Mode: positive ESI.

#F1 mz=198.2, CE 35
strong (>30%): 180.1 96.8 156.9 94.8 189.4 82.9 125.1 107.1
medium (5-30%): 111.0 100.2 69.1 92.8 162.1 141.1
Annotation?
Ion formula probably C12H24NO+. This spectrum alone may not be enough to confirm it. It comes off at 1509 s.

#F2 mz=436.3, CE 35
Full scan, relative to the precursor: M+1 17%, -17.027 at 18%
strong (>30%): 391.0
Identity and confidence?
Ion formula probably C26H46NO4+. This spectrum alone may not be enough to confirm it. It comes off at 1412 s.

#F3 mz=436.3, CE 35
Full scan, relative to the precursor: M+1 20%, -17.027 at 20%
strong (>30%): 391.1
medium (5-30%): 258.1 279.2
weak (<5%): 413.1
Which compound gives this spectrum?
Ion formula probably C26H46NO4+. This spectrum alone may not be enough to confirm it. It comes off at 1312 s.

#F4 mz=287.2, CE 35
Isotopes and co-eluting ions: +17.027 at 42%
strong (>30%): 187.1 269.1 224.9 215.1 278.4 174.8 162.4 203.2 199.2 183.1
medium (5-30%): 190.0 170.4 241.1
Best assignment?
Ion formula probably C16H31O4+. This spectrum alone may not be enough to confirm it. It comes off at 1545 s.

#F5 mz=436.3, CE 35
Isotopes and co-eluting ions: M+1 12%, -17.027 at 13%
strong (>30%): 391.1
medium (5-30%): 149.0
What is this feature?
Ion formula probably C26H46NO4+. This spectrum alone may not be enough to confirm it. It comes off at 1463 s.

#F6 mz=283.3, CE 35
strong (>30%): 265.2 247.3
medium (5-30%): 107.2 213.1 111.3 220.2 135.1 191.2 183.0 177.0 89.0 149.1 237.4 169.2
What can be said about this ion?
Ion formula probably C18H35O2+. This spectrum alone may not be enough to confirm it. It comes off at 1494 s.

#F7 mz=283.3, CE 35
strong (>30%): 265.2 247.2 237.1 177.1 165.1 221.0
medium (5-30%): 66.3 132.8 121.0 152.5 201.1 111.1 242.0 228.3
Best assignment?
Ion formula probably C18H35O2+. This spectrum alone may not be enough to confirm it. It comes off at 1446 s.

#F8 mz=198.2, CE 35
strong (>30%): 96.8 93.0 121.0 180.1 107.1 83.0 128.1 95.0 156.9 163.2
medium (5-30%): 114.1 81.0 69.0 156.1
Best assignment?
Ion formula probably C12H24NO+. This spectrum alone may not be enough to confirm it. It comes off at 1360 s.

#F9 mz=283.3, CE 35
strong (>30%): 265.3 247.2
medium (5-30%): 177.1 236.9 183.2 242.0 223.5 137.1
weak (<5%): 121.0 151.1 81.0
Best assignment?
Ion formula probably C18H35O2+. This spectrum alone may not be enough to confirm it. It comes off at 1553 s.

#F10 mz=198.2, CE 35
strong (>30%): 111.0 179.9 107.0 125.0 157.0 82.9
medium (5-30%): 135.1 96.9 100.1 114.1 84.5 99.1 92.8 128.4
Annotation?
Ion formula probably C12H24NO+. This spectrum alone may not be enough to confirm it. It comes off at 1409 s.

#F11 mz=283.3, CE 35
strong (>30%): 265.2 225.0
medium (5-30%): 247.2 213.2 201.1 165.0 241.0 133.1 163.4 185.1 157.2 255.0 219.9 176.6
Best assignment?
Ion formula probably C18H35O2+. This spectrum alone may not be enough to confirm it. It comes off at 1342 s.

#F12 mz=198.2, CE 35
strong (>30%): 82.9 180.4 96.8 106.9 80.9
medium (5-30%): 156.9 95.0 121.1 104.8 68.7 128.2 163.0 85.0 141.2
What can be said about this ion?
Ion formula probably C12H24NO+. This spectrum alone may not be enough to confirm it. The spectrum may be mixed. It comes off at 1460 s.

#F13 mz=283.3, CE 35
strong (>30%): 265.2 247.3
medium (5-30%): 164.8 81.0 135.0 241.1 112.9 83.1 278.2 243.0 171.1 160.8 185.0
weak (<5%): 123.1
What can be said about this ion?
Ion formula probably C18H35O2+. This spectrum alone may not be enough to confirm it. It comes off at 1390 s.

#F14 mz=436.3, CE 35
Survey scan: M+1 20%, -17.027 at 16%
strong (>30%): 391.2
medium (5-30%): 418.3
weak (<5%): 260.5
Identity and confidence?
Ion formula probably C26H46NO4+. This spectrum alone may not be enough to confirm it. It comes off at 1360 s.

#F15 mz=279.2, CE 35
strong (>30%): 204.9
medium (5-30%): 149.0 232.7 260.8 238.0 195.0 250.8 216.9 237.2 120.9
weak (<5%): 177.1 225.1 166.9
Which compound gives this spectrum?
Ion formula probably C16H23O4+. This spectrum alone may not be enough to confirm it. It comes off at 1430 s.

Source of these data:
Mass spectrometer: LTQ-FT (Thermo Fisher Scientific)
This injection: blank injection
Study: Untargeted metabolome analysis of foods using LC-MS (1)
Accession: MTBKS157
